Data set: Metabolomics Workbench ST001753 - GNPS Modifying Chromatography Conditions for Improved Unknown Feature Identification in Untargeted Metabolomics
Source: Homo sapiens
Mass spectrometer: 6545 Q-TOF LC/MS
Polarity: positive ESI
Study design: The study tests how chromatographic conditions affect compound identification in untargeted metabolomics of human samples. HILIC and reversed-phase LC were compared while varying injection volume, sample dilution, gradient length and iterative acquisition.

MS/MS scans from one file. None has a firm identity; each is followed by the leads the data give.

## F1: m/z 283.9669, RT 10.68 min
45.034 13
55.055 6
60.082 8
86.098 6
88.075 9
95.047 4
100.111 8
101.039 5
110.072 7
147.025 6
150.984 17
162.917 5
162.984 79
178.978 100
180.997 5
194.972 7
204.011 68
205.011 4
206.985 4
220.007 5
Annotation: Likely iron adduct ion: FeC9H10NO4S+.

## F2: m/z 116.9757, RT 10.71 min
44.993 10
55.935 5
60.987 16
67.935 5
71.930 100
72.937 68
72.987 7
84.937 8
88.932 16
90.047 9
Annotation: Likely inorganic or metal-containing ion.

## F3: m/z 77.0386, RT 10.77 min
46.988 24
51.023 100 C4H3+ loss of C2H2
51.096 7
Annotation: Tentative composition C6H5+.

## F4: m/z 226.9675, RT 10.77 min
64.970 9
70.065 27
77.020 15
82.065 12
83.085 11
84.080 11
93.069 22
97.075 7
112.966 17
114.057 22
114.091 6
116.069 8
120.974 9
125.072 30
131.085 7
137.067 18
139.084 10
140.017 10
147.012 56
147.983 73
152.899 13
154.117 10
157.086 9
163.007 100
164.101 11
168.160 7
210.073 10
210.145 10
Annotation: Neutral losses: SO3 to 147.012. No confident formula. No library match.

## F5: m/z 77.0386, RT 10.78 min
42.249 16
50.016 18 C4H2+•
51.023 100 C4H3+ loss of C2H2
51.051 6
51.069 4
51.271 6
54.035 12
58.993 13
Annotation: Tentative composition C6H5+. This spectrum alone may not be enough to confirm it.

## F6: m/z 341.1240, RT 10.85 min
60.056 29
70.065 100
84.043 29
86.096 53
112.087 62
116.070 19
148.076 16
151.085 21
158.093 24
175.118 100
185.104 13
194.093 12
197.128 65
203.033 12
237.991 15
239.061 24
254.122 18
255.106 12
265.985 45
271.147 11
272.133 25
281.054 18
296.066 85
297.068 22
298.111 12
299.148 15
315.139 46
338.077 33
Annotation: Neutral losses: C2H7N to 296.066. By mass alone: 116.070 C5H10NO2+, 112.087 C5H10N3+, 86.096 C5H12N+, 70.065 C4H8N+. No confident formula. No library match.

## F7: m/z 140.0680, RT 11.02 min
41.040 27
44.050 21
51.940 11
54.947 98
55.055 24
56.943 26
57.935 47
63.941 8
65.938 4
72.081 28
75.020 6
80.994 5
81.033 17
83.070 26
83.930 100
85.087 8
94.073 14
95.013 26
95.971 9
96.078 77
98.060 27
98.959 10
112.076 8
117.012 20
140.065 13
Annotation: Tentative composition C5H11NNaO2+. This spectrum alone may not be enough to confirm it. Some main peaks are unassigned, so the spectrum may be mixed.

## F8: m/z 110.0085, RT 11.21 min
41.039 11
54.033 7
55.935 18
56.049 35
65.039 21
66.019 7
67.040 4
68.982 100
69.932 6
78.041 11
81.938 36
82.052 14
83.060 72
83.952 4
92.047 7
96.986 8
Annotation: No confident formula. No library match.

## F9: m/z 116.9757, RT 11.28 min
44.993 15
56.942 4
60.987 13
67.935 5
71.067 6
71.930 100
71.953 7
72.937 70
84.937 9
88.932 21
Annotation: Likely inorganic or metal-containing ion.

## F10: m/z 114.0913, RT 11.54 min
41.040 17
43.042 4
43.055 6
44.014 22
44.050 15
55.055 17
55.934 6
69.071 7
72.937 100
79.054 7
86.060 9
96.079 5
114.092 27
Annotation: By mass alone: 86.060 C4H8NO+, 55.055 C4H7+. No confident formula. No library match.

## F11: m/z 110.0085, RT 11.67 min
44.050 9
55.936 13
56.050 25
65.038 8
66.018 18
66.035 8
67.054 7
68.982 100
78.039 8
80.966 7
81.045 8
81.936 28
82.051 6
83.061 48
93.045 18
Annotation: Neutral losses: CO2 to 66.018. No confident formula. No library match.

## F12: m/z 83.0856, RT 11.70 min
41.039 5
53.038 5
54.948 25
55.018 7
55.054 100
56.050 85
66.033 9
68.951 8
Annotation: Tentative composition C6H11+. This spectrum alone may not be enough to confirm it.

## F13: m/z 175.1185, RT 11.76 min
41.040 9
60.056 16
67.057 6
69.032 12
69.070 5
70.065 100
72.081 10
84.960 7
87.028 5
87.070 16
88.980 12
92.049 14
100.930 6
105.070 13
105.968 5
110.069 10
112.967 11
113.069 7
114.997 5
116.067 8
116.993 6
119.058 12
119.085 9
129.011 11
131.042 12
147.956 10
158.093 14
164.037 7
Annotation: [M+H]+ of C6H14N4O2; best candidate, uncertain: Arginine, NC(N)=NCCCC(N)C(=O)O.

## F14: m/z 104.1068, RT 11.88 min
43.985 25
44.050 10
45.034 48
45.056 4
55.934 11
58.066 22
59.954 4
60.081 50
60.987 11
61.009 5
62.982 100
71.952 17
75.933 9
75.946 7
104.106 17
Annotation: Composition C5H14NO+; not identified further. Some main peaks are unassigned, so the spectrum may be mixed.

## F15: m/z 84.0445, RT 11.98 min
41.039 14 C3H5+ loss of HNCO
42.035 17
43.054 5
54.938 8
55.055 10
55.945 16
56.050 100 C3H6N+ loss of CO
56.942 4
66.034 4 C4H4N+ loss of H2O
67.054 8
69.058 6
84.045 20 C4H6NO+ (precursor)
Annotation: Tentative composition C4H6NO+. This spectrum alone may not be enough to confirm it.
